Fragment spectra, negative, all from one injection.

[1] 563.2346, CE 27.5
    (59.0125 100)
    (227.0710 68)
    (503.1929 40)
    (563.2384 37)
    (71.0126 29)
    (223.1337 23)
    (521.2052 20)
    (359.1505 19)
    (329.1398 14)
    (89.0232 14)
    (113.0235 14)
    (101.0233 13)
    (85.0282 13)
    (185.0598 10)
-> Ion formula C25H39O14-; adduct and structure open.

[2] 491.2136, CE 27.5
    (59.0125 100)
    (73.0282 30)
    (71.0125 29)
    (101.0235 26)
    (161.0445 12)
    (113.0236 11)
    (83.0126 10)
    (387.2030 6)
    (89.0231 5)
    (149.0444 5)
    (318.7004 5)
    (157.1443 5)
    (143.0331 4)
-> Tentative composition C22H35O12-. This spectrum alone may not be enough to confirm it.

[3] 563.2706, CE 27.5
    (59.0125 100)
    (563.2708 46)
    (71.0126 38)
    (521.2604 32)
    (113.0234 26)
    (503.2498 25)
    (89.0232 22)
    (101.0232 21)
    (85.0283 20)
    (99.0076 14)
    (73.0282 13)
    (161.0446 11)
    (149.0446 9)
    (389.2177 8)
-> Losses from the precursor: C2H2O to 521.2604, C2H4O2 to 503.2498.

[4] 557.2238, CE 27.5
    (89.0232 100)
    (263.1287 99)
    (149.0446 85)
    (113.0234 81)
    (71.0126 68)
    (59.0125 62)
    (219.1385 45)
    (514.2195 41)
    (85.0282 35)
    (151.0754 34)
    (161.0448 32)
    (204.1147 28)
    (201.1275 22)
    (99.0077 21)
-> Losses from the precursor: HNCO to 514.2195.

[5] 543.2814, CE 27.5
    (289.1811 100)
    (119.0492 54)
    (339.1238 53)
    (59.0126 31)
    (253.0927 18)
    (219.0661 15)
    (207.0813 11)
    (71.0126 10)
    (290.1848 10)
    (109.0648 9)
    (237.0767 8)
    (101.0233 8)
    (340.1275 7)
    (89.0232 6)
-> Likely formula C27H44O11 ([M-H]-, ion C27H43O11-).

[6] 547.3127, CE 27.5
    (311.2229 100) <C18H31O4->
    (253.0928 34) <C9H17O8->
    (211.1336 17) <C12H19O3->
    (293.2126 13) <C18H29O3->
    (59.0126 12)
    (312.2265 9)
    (101.0233 8)
    (197.1178 8) <C11H17O3->
    (71.0126 7)
    (89.0233 7)
    (129.0914 4) <C7H13O2->
-> Likely formula C27H48O11 ([M-H]-, ion C27H47O11-). (p = 0.84).

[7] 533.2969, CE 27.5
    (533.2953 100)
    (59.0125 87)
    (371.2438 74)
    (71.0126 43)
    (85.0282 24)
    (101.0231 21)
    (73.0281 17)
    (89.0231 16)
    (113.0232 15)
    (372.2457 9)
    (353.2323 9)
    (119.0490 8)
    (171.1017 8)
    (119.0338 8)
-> Losses from the precursor: C6H10O5 to 371.2438.

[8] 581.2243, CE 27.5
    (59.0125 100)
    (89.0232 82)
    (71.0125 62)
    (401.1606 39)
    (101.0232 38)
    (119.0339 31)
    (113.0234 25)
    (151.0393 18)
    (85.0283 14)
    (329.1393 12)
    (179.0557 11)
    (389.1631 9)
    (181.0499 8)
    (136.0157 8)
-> Tentative composition C28H37O13-. This spectrum alone may not be enough to confirm it.

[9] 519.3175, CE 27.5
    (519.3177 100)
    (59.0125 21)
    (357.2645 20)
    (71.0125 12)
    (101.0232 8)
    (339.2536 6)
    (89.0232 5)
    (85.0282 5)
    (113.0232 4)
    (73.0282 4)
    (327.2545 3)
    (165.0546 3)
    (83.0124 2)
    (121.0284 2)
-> Losses from the precursor: C6H10O5 to 357.2645. Formula candidates: C27H43N4O6-, score 0.08.

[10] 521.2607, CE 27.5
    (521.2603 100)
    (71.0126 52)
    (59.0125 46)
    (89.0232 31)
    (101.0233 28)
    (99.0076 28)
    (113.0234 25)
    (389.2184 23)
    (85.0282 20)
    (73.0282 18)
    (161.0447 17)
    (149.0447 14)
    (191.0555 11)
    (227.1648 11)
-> Tentative composition C24H41O12-. This spectrum alone may not be enough to confirm it.

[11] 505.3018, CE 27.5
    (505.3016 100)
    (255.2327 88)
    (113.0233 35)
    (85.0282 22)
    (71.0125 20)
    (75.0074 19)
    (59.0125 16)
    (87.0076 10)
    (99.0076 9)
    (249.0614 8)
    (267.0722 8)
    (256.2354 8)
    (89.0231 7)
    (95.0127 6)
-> Tentative composition C25H45O10-. This spectrum alone may not be enough to confirm it.

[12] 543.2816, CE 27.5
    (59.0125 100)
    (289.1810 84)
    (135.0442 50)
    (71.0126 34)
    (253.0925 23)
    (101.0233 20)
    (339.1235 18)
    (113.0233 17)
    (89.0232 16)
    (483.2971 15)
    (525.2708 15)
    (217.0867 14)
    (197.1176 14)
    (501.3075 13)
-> Ion formula C27H43O11-; adduct and structure open.

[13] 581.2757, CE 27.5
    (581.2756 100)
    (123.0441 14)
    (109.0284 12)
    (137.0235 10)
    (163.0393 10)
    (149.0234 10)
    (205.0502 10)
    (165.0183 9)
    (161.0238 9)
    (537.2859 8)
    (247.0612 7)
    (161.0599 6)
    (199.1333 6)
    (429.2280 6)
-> Losses from the precursor: CO2 to 537.2859.

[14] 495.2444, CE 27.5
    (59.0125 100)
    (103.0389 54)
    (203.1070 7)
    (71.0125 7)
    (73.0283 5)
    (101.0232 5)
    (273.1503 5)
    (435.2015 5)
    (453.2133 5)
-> Tentative composition C22H39O12-. This spectrum alone may not be enough to confirm it.

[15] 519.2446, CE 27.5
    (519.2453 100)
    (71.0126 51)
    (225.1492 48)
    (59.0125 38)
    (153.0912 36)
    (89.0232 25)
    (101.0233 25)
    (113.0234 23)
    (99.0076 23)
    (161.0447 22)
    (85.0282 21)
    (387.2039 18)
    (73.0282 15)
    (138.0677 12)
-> Tentative composition C24H39O12-. This spectrum alone may not be enough to confirm it.

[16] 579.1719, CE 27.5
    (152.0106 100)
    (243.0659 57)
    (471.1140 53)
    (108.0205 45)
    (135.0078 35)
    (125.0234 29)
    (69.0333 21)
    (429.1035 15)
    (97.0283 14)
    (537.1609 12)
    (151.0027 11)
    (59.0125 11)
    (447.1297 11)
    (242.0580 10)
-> Likely formula C27H32O14 ([M-H]-, ion C27H31O14-).

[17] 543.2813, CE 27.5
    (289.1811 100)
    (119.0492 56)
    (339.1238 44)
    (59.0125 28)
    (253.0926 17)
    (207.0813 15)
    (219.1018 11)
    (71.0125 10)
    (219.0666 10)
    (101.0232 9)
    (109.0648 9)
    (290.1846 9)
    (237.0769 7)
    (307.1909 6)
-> Likely formula C27H44O11 ([M-H]-, ion C27H43O11-).

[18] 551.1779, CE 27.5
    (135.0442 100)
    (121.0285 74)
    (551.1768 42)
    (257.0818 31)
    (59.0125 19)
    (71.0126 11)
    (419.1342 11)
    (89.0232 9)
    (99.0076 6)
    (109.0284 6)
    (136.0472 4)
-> Formula candidates: C27H27N4O9-, score 0.14.

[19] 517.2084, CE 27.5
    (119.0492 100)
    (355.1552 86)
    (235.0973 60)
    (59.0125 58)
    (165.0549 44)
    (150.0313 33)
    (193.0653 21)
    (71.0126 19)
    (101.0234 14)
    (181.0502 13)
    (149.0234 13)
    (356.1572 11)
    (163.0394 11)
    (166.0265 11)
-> Ion formula C27H33O10-; adduct and structure open.

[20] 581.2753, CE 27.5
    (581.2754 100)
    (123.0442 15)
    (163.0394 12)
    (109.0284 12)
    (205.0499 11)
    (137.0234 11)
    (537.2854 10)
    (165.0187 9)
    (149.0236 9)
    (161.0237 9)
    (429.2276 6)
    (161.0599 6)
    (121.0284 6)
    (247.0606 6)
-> Formula candidates: C27H42N4O8P-, score 0.12.

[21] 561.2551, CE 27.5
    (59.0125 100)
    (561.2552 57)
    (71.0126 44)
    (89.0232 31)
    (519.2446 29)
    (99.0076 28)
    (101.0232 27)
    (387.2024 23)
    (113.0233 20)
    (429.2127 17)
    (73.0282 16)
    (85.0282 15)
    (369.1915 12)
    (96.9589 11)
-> Losses from the precursor: C2H2O to 519.2446, C5H8O4 to 429.2127.

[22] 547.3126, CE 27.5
    (311.2228 100) <C18H31O4->
    (253.0927 31) <C9H17O8->
    (211.1334 19) <C12H19O3->
    (293.2123 14) <C18H29O3->
    (59.0125 12)
    (197.1178 10) <C11H17O3->
    (312.2262 9)
    (89.0232 9)
    (71.0126 8)
    (101.0232 8)
    (129.0910 5)
    (199.1335 5) <C11H19O3->
-> Likely formula C27H48O11 ([M-H]-, ion C27H47O11-). (p = 0.84).

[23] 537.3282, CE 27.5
    (375.2751 100) <C20H39O6- (C6H10O5 lost)>
    (537.3282 50) <C26H49O11- (precursor)>
    (59.0126 25)
    (357.2646 17) <C20H37O5- (C6H12O6 lost)>
    (71.0125 11)
    (101.0233 10)
    (376.2781 9)
    (375.1831 7)
    (113.0232 6)
    (89.0231 6)
    (85.0281 5)
    (108.0206 5)
    (121.0284 5)
    (389.2900 5)
-> Tentative composition C26H49O11-. (p = 0.51).

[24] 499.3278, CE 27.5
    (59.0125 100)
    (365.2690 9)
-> Tentative composition C27H47O8-.

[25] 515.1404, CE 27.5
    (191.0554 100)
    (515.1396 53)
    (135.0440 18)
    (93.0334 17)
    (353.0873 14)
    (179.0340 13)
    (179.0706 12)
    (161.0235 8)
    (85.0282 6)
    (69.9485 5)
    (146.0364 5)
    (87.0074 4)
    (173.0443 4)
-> Tentative composition C22H27O14-. This spectrum alone may not be enough to confirm it.

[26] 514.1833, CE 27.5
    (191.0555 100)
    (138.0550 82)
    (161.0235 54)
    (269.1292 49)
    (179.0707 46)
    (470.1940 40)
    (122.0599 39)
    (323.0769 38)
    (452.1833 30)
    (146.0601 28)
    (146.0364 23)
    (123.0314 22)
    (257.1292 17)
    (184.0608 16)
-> Losses from the precursor: CO2 to 470.1940.

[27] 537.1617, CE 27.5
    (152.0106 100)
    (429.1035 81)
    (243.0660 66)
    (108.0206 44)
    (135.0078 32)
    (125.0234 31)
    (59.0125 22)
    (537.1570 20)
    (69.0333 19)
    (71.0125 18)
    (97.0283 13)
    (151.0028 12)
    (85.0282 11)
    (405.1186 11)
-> Low-mass fragments fit 108.0206 C4H2N3O-. Formula candidates: C18H29N6O11S-, score 0.15.

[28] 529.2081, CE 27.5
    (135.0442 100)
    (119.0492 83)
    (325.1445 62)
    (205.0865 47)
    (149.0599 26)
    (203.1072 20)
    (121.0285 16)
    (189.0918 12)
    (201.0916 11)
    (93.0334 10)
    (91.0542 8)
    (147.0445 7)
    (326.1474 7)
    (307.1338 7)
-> Tentative composition C28H33O10-. This spectrum alone may not be enough to confirm it.

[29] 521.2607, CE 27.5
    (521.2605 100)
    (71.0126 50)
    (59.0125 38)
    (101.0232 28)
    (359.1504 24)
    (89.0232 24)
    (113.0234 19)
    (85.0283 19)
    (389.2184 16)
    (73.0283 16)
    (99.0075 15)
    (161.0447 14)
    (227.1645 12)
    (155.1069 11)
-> Tentative composition C24H41O12-. This spectrum alone may not be enough to confirm it.

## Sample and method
Source given for the study: Artocarpus heterophyllus
Acquired on: Q Exactive
Data set: Reference metabolome of Artocarpus heterophyllus, several tissues, redundant spectra removed
